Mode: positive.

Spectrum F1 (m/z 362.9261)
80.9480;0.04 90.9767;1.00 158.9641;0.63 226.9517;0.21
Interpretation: Likely salt cluster ion: C5H5O10Na6+. Estimated probability 0.94.

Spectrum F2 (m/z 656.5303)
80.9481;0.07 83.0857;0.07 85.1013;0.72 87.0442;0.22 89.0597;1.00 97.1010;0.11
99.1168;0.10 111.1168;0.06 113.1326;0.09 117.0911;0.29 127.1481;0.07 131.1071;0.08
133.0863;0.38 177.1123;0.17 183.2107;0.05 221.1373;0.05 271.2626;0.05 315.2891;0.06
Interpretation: Tentatively CCCCCCCCCCCCCCCCOCCOCCOCCOCCOCCOCCOCCOCCOCCO or a related isomer (C34H70O10, [M+NH4]+). Class: Organooxygen compounds. Estimated probability 0.52.
Peak assignments: 83.0857 C6H11+ | 85.1013 C6H13+ | 87.0442 C4H7O2+ | 97.1010 C7H13+ | 99.1168 C7H15+ | 111.1168 C8H15+ | 113.1326 C8H17+ | 117.0911 C6H13O2+ | 127.1481 C9H19+ | 131.1071 C7H15O2+ | 183.2107 C13H27+ | 271.2626 C17H35O2+ | 315.2891 C19H39O3+

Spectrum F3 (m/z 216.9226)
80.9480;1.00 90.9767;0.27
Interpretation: Likely salt cluster ion: C2H2O4ClNa4+. Estimated probability 0.97.

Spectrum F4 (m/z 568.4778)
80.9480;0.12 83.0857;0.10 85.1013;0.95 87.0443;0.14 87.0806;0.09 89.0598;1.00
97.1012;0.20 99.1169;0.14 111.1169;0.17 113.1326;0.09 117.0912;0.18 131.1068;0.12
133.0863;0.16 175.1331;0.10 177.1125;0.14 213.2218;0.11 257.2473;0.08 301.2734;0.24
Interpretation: Ion C30H66NO8+, likely [M+NH4]+ of C30H62O8; structure open. Class: Organooxygen compounds. Estimated probability 0.95.
Ranked candidates for C30H62O8 [M+NH4]+: CCCCCCCCCCCCCOCCOCCOCCOCCOCCOCCOCCOC(C)C (0.20) | CCCCCCCCCCCCCOCCOCCOCCOCCOCCOCCOCCOCCC (in silico) (0.04) | something else (0.76)
Peak assignments: 83.0857 C6H11+ | 85.1013 C6H13+ | 87.0443 C4H7O2+ | 87.0806 C5H11O+ | 97.1012 C7H13+ | 99.1169 C7H15+ | 111.1169 C8H15+ | 113.1326 C8H17+ | 117.0912 C6H13O2+ | 131.1068 C7H15O2+ | 175.1331 C9H19O3+ | 213.2218 C14H29O+ | 257.2473 C16H33O2+ | 301.2734 C18H37O3+

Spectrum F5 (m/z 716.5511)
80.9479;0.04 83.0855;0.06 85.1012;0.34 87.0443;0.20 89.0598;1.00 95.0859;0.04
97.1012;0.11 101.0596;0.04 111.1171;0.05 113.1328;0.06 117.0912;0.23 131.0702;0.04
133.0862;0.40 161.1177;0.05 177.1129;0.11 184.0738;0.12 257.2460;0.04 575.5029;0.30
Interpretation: Ion C36H78NO12+, likely [M+NH4]+ of C36H74O12; structure open. Estimated probability 0.76.
Ranked candidates for C36H74O12 [M+NH4]+: CCCCCCCCCCOCC(C)OCC(C)OCC(C)OCC(C)OCCOCCOCCOCCOCCOCCOCCO (in silico) (0.18) | something else (0.82)
Peak assignments: 83.0855 C6H11+ | 85.1012 C6H13+ | 87.0443 C4H7O2+ | 89.0598 C4H9O2+ | 95.0859 C7H11+ | 97.1012 C7H13+ | 111.1171 C8H15+ | 113.1328 C8H17+ | 117.0912 C6H13O2+ | 131.0702 C6H11O3+ | 133.0862 C6H13O3+ | 161.1177 C8H17O3+ | 177.1129 C8H17O4+ | 184.0738 C9H12O4+•

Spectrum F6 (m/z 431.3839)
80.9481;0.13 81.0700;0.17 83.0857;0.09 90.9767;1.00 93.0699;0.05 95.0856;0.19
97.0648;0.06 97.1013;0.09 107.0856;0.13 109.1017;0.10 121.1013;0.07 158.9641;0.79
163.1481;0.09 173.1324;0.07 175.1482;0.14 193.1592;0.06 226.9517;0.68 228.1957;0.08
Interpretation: By mass alone: 173.1324 C13H17+, 163.1481 C12H19+, 121.1013 C9H13+, 109.1017 C8H13+, 107.0856 C8H11+, 97.1013 C7H13+, 97.0648 C6H9O+, 95.0856 C7H11+, 93.0699 C7H9+, 83.0857 C6H11+, 81.0700 C6H9+.

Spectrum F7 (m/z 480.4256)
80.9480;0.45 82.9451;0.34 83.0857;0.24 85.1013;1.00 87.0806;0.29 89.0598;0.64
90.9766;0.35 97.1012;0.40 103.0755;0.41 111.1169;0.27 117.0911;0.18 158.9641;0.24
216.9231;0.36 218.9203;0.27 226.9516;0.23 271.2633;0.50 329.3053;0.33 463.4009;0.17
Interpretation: Ion C26H58NO6+, likely [M+NH4]+ of C26H54O6; structure open. Class: Organooxygen compounds. Estimated probability 0.84.
Ranked candidates for C26H54O6 [M+NH4]+: CCCCCCCCCCCCOCCOCC(C)OCC(C)OCC(C)OCC(C)O (in silico) (0.10) | something else (0.90)
Peak assignments: 83.0857 C6H11+ | 85.1013 C6H13+ | 87.0806 C5H11O+ | 97.1012 C7H13+ | 103.0755 C5H11O2+ | 111.1169 C8H15+ | 117.0911 C6H13O2+ | 463.4009 C26H55O6+ loss of NH3

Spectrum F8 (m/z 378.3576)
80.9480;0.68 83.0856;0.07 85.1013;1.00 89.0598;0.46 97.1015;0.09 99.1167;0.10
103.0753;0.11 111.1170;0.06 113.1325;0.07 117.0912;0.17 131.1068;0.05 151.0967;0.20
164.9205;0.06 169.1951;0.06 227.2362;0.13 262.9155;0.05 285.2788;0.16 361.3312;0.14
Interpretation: Tentatively 1-[1-(1-dodecoxypropan-2-yloxy)propan-2-yloxy]propan-2-ol, CCCCCCCCCCCCOCC(C)OCC(C)OCC(C)O or a related isomer (C21H44O4, [M+NH4]+). Class: Organooxygen compounds. Estimated probability 0.54.
Ranked candidates for C21H44O4 [M+NH4]+: 1-[1-(1-dodecoxypropan-2-yloxy)propan-2-yloxy]propan-2-ol, CCCCCCCCCCCCOCC(C)OCC(C)OCC(C)O (0.54) | 2-[2-(2-pentadecoxyethoxy)ethoxy]ethanol, CCCCCCCCCCCCCCCOCCOCCOCCO (0.05) | 2-[2-(2-dodecoxypropoxy)propoxy]propan-1-ol, CCCCCCCCCCCCOC(C)COC(C)COC(C)CO (0.03) | something else (0.38)
Peak assignments: 83.0856 C6H11+ | 85.1013 C6H13+ | 97.1015 C7H13+ | 99.1167 C7H15+ | 103.0753 C5H11O2+ | 111.1170 C8H15+ | 113.1325 C8H17+ | 117.0912 C6H13O2+ | 131.1068 C7H15O2+ | 151.0967 C6H15O4+ | 169.1951 C12H25+ | 285.2788 C18H37O2+ loss of C3H11NO2 | 361.3312 C21H45O4+ loss of NH3

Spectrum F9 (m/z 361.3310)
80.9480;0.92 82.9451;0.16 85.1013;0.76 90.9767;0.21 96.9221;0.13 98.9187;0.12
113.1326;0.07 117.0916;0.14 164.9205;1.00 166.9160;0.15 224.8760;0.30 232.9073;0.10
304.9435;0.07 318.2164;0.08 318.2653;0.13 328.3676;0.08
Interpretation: The ion is C21H45O4+. This scan alone may not settle the call. Much of the strong signal is not assigned to this ion.

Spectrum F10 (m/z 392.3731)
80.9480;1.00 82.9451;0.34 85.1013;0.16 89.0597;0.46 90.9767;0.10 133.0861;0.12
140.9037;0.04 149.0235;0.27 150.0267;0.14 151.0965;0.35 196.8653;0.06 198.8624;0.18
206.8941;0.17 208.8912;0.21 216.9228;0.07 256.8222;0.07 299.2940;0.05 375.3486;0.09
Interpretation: The ion is C22H50NO4+. Much of the strong signal is not assigned to this ion.

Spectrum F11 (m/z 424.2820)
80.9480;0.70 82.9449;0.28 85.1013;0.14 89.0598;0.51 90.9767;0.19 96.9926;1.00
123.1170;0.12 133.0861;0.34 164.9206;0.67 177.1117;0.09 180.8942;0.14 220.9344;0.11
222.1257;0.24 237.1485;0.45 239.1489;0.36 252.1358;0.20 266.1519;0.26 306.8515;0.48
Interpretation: By mass alone: 133.0861 C6H13O3+, 123.1170 C9H15+, 89.0598 C4H9O2+, 85.1013 C6H13+. Often a marker: 133.0861 (polyethylene glycol unit), 89.0598 (polyethylene glycol unit); isomers are possible.

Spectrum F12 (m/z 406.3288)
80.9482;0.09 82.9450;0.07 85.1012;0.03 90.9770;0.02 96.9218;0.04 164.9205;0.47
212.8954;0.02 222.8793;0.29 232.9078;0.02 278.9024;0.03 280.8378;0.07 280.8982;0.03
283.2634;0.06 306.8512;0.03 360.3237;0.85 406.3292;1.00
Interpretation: The ion is C23H45NNaO3+. This ion alone may not settle the call.

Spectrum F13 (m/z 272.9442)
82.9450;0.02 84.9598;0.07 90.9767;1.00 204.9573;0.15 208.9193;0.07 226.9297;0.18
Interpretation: Likely inorganic or metal-containing ion. Estimated probability 0.80.

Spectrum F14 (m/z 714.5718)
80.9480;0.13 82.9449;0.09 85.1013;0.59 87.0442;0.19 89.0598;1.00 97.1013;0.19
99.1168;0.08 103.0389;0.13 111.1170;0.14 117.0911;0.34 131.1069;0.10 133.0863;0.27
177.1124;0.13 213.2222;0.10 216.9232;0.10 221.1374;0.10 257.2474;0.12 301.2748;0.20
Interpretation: Tentatively CCCCCCCCCCCCCCCCCOCCOCCOCCOCCOCCOCCOCCOCCOCCOCCO or a related isomer (C37H76O11, [M+NH4]+). Class: Organooxygen compounds. Estimated probability 0.51.
Peak assignments: 85.1013 C6H13+ | 87.0442 C4H7O2+ | 97.1013 C7H13+ | 99.1168 C7H15+ | 103.0389 C4H7O3+ | 111.1170 C8H15+ | 117.0911 C6H13O2+ | 131.1069 C7H15O2+ | 213.2222 C14H29O+ | 257.2474 C16H33O2+ | 301.2748 C18H37O3+

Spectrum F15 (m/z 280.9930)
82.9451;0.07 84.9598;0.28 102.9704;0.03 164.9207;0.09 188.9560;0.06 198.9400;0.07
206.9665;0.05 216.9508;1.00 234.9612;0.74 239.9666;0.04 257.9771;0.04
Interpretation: Likely inorganic or metal-containing ion. Estimated probability 0.80.

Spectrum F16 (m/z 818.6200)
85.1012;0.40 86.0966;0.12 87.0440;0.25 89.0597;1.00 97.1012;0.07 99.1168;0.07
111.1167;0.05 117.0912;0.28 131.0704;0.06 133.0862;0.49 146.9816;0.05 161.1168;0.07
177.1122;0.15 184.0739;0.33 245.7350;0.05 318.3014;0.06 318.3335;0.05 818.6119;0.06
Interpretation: By mass alone: 133.0862 C6H13O3+, 131.0704 C6H11O3+, 117.0912 C6H13O2+, 111.1167 C8H15+, 99.1168 C7H15+, 97.1012 C7H13+, 89.0597 C4H9O2+, 87.0440 C4H7O2+, 86.0966 C5H12N+, 85.1012 C6H13+. Often a marker: 133.0862 (polyethylene glycol unit), 89.0597 (polyethylene glycol unit); isomers are possible.

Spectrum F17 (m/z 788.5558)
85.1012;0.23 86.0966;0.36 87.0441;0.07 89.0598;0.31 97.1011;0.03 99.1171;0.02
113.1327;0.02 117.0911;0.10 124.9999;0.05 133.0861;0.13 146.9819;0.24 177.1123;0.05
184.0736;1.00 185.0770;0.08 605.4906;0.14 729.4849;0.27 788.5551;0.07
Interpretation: Best ion formula, uncertain: C44H80NNaO7P+. Class: Glycerophospholipids. Estimated probability 0.89.
Peak assignments: 85.1012 C6H13+ | 86.0966 C5H12N+ | 87.0441 C4H7O2+ | 117.0911 C6H13O2+ | 146.9819 C2H5NaO4P+ | 729.4849 C41H71NaO7P+ loss of C3H9N | 788.5551 C44H80NNaO7P+ precursor

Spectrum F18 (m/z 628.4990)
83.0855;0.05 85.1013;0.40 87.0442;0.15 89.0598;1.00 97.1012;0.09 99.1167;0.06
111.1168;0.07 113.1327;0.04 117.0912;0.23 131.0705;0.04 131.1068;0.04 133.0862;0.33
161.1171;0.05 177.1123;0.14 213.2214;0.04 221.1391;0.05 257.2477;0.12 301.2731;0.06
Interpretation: Tentatively CCCCCCCCCCCCCCOCCOCCOCCOCCOCCOCCOCCOCCOCCO or a related isomer (C32H66O10, [M+NH4]+). Class: Organooxygen compounds. Estimated probability 0.52.
Peak assignments: 83.0855 C6H11+ | 85.1013 C6H13+ | 87.0442 C4H7O2+ | 89.0598 C4H9O2+ | 97.1012 C7H13+ | 99.1167 C7H15+ | 111.1168 C8H15+ | 113.1327 C8H17+ | 117.0912 C6H13O2+ | 131.0705 C6H11O3+ | 131.1068 C7H15O2+ | 133.0862 C6H13O3+ | 161.1171 C8H17O3+ | 177.1123 C8H17O4+ | 213.2214 C14H29O+ | 221.1391 C10H21O5+ | 257.2477 C16H33O2+ | 301.2731 C18H37O3+

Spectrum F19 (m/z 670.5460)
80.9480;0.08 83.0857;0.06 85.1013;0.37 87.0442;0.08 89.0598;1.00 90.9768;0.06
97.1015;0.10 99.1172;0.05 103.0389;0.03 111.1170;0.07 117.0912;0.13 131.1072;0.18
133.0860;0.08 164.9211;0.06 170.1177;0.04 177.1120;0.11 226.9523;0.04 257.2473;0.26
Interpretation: Tentatively CCCCCCCCCCCCCCOCC(C)OCC(C)OCC(C)OCCOCCOCCOCCOCCOCCO or a related isomer (C35H72O10, [M+NH4]+). Class: Organooxygen compounds. Estimated probability 0.51.
Peak assignments: 83.0857 C6H11+ | 85.1013 C6H13+ | 87.0442 C4H7O2+ | 97.1015 C7H13+ | 99.1172 C7H15+ | 111.1170 C8H15+ | 117.0912 C6H13O2+ | 131.1072 C7H15O2+ | 257.2473 C16H33O2+

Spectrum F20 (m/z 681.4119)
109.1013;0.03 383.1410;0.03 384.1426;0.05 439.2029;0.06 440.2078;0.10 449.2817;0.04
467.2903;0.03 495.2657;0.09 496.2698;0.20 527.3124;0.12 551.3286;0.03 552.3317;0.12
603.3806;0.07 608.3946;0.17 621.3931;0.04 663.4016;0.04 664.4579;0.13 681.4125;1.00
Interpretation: Best ion formula, uncertain: C42H58NaO6+. The call may need more than this one scan.

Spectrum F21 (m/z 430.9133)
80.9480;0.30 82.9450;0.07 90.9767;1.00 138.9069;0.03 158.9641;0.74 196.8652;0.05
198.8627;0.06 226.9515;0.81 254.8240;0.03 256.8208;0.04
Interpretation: Likely inorganic or metal-containing ion. Estimated probability 0.80.

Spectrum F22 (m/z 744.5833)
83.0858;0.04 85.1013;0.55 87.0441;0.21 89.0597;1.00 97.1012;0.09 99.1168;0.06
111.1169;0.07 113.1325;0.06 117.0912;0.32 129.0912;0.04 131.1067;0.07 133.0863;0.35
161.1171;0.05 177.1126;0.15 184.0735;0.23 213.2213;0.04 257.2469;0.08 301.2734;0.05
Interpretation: Tentatively CCCCCCCCCCCCCCCCOCCOCCOCCOCCOCCOCCOCCOCCOCCOCCOCCO or a related isomer (C38H78O12, [M+NH4]+). Class: Organooxygen compounds. Estimated probability 0.52.
Peak assignments: 85.1013 C6H13+ | 87.0441 C4H7O2+ | 89.0597 C4H9O2+ | 97.1012 C7H13+ | 99.1168 C7H15+ | 111.1169 C8H15+ | 113.1325 C8H17+ | 117.0912 C6H13O2+ | 129.0912 C7H13O2+ | 131.1067 C7H15O2+ | 133.0863 C6H13O3+ | 161.1171 C8H17O3+ | 177.1126 C8H17O4+ | 184.0735 C9H12O4+• | 301.2734 C18H37O3+

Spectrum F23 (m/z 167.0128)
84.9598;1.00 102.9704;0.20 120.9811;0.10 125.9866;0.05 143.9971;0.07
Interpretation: Likely inorganic or metal-containing ion. Estimated probability 0.80.

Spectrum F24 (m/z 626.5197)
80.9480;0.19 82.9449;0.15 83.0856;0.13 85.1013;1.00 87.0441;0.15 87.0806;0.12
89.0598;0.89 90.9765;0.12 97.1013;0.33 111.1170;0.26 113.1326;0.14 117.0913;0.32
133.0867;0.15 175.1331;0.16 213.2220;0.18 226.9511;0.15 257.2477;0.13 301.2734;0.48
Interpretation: Ion C33H72NO9+, likely [M+NH4]+ of C33H68O9; structure open. Class: Organooxygen compounds. Estimated probability 0.91.
Ranked candidates for C33H68O9 [M+NH4]+: CCCCCCCCCCCCOCCOCCOCCOC(C)COC(C)COC(C)COC(C)COC(C)CO (in silico) (0.08) | CCCCCCCCCCCCOCCOCCOCCOCC(C)OCC(C)OCC(C)OCC(C)OCC(C)O (in silico) (0.03) | something else (0.89)
Peak assignments: 83.0856 C6H11+ | 85.1013 C6H13+ | 87.0441 C4H7O2+ | 87.0806 C5H11O+ | 97.1013 C7H13+ | 111.1170 C8H15+ | 113.1326 C8H17+ | 117.0913 C6H13O2+ | 175.1331 C9H19O3+ | 213.2220 C14H29O+ | 257.2477 C16H33O2+ | 301.2734 C18H37O3+

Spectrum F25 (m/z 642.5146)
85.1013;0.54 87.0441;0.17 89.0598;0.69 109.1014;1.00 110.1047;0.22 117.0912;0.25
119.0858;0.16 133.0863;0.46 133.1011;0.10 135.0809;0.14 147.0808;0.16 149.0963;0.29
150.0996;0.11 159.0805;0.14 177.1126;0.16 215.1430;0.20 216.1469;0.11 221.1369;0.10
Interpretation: Ion C33H72NO10+, likely [M+NH4]+ of C33H68O10; structure open. Class: Organooxygen compounds. This scan alone may not settle the call. Estimated probability 0.91.
Ranked candidates for C33H68O10 [M+NH4]+: CCCCCCCCCCCCOCCOCCOCCOCCOCCOCCOCCOCCOCCOC(C)C (0.15) | something else (0.85)
Peak assignments: 85.1013 C6H13+ | 87.0441 C4H7O2+ | 89.0598 C4H9O2+ | 109.1014 C8H13+ | 117.0912 C6H13O2+ | 119.0858 C9H11+ | 133.0863 C6H13O3+ | 133.1011 C10H13+ | 135.0809 C9H11O+ | 147.0808 C10H11O+ | 149.0963 C10H13O+ | 159.0805 C11H11O+ | 177.1126 C8H17O4+ | 215.1430 C15H19O+

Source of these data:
Mass spectrometer: Q Exactive
Preparation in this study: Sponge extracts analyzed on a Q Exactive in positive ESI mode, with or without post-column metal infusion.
Run details: method: positive mode, V/Ca/Mg infusion; material: sponge extract
Study: 06102022 QE pos-mode
Repository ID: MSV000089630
